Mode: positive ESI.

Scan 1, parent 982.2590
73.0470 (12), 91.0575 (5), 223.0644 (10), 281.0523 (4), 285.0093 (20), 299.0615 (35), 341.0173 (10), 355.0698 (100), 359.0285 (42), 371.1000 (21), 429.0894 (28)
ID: Reads as siloxane background ion.

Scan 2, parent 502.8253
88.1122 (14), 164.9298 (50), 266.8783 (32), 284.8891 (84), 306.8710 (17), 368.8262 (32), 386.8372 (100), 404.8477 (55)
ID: Reads as inorganic or metal-containing ion.

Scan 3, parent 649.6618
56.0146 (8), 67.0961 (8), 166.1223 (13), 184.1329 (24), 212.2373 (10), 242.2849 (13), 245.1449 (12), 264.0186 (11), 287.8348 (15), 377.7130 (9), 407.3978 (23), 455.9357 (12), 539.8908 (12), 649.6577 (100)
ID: Tentative composition C42H85N2O2+.

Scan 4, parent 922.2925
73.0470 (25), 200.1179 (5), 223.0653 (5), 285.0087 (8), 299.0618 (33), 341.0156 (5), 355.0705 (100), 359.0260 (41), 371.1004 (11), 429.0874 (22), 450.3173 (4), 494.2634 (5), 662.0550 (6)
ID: Reads as siloxane background ion.

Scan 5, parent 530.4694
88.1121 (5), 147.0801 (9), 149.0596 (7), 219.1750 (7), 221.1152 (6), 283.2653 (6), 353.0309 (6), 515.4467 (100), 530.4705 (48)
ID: Small ions: 147.0801 C10H11O+, 88.1121 C5H14N+. Candidate ion formulas, none certain: C33H60N3O2+ 0.13.

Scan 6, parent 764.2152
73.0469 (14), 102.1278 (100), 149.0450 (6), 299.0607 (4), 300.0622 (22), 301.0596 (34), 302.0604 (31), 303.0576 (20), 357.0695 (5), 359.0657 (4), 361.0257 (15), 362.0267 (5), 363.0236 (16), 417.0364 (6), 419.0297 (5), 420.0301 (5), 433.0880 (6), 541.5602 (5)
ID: Small ions: 149.0450 C5H9O5+, 102.1278 C6H16N+.

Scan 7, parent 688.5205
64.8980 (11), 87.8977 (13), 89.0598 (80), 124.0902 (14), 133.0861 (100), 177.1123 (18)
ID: C34H74NO12+; most likely C34H70O12 as [M+NH4]+. No structure assigned. Class: Organooxygen compounds.
Annotated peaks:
177.1123: C8H17O4+
133.0861: C6H13O3+
89.0598: C4H9O2+
Candidates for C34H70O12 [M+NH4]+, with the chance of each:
CCCCCCCCCCCCOCCOCCOCCOCCOCCOCCOCCOCCOCCOCCOCCO: 36%
CCCCCCCCCCC(C)OCCOCCOCCOCCOCCOCCOCCOCCOCCOCCOCCO (in silico): 4%
not listed: 60%

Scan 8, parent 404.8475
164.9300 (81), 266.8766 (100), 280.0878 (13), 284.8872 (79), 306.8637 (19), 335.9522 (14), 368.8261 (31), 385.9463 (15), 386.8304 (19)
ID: Reads as inorganic or metal-containing ion.

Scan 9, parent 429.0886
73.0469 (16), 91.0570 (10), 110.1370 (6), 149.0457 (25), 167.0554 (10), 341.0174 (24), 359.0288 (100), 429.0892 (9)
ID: Reads as siloxane background ion.

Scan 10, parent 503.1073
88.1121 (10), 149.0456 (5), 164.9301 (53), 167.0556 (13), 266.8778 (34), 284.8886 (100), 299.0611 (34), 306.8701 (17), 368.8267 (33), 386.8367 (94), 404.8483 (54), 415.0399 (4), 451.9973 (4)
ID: Reads as inorganic or metal-containing ion.

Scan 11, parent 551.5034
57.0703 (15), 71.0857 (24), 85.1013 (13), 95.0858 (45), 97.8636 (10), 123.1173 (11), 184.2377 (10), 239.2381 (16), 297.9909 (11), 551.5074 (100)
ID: Small ions: 123.1173 C9H15+, 95.0858 C7H11+, 85.1013 C6H13+, 71.0857 C5H11+, 57.0703 C4H9+.

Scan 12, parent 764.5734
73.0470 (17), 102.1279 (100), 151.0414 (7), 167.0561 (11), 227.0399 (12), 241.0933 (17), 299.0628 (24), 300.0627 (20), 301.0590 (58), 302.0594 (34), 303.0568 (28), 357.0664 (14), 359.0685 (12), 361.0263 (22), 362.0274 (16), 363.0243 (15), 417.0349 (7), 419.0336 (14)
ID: Small ions: 167.0561 C6H7N4O2+, 102.1279 C6H16N+.

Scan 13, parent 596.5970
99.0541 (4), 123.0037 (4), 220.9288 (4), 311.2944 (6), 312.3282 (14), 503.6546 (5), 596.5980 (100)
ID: Tentative composition C38H78NO3+. This scan alone may not settle the call.

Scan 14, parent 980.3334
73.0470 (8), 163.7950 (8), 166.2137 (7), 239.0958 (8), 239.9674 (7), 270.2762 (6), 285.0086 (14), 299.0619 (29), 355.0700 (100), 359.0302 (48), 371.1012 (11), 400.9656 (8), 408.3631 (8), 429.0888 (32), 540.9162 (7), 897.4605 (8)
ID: Reads as siloxane background ion.

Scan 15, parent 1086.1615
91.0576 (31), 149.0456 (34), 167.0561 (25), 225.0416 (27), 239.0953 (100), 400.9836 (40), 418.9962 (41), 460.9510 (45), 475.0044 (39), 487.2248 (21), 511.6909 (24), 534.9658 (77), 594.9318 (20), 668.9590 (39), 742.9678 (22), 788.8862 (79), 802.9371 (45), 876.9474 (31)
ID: Small ions: 167.0561 C6H7N4O2+, 149.0456 C6H5N4O+.

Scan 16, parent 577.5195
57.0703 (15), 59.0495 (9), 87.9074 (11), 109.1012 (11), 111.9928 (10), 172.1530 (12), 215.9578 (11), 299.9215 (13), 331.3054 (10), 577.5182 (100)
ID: Tentative composition C37H69O4+.

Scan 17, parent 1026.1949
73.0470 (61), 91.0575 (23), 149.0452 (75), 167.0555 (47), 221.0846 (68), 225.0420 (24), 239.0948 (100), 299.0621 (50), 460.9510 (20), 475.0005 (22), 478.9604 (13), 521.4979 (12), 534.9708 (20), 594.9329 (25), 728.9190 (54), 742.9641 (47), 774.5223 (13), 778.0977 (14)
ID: Reads as siloxane background ion.

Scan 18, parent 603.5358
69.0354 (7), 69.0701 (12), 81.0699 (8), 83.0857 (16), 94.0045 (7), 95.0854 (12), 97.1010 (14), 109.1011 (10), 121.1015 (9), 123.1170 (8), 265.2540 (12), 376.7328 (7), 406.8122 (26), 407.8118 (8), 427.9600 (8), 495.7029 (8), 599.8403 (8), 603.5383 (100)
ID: Tentative composition C39H71O4+.
Annotated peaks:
603.5383: precursor
123.1170: C9H15+
121.1015: C9H13+
109.1011: C8H13+
97.1010: C7H13+
95.0854: C7H11+
83.0857: C6H11+
81.0699: C6H9+
69.0701: C5H9+

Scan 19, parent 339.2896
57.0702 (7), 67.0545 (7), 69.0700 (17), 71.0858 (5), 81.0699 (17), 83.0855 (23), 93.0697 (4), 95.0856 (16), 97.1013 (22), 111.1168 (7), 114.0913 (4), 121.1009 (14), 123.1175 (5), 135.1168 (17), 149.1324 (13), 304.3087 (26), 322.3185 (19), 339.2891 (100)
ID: The ion is C21H39O3+. Class: Glycerolipids. Possibly formed in the source.
Annotated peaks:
339.2891: precursor
149.1324: C11H17+
135.1168: C10H15+
123.1175: C9H15+
121.1009: C9H13+
111.1168: C8H15+
97.1013: C7H13+
95.0856: C7H11+
93.0697: C7H9+
83.0855: C6H11+
81.0699: C6H9+
71.0858: C5H11+
69.0700: C5H9+
67.0545: C5H7+
57.0702: C4H9+

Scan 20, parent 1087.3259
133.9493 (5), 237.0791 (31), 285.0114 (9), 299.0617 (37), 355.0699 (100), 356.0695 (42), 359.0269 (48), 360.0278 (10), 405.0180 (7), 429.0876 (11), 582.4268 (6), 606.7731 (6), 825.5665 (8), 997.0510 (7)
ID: Reads as siloxane background ion.

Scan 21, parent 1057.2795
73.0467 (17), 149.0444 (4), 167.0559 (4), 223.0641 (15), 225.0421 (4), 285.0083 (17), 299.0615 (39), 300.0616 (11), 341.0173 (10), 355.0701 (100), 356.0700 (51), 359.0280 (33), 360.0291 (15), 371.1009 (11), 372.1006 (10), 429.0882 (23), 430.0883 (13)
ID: Reads as siloxane background ion.

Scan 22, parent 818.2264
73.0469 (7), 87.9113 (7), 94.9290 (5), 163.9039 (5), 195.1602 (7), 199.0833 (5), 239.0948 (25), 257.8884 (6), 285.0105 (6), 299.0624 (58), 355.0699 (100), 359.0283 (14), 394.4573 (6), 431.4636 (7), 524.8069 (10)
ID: Reads as siloxane background ion.

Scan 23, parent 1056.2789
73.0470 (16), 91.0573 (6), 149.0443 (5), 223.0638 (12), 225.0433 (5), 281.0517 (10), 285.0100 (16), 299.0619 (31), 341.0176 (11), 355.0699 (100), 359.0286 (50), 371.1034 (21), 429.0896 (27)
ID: Reads as siloxane background ion.

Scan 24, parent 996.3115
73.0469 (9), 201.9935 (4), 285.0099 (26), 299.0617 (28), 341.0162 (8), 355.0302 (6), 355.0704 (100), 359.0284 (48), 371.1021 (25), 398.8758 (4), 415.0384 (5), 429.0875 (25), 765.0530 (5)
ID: Reads as siloxane background ion.

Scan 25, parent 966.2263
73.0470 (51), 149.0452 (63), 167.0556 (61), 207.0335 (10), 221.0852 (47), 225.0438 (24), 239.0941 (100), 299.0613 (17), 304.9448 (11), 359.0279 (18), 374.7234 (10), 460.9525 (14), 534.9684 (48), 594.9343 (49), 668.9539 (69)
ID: Reads as siloxane background ion.

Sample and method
Sample origin: Homo sapiens
Mass spectrometer: Thermo Q Exactive Orbitrap
Study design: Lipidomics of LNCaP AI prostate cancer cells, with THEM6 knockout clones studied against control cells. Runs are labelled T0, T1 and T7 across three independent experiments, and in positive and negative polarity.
Extract: butanol-methanol (1:1)
Material: LNCaP AI cells
Method: positive polarity, reversed-phase C18
Sample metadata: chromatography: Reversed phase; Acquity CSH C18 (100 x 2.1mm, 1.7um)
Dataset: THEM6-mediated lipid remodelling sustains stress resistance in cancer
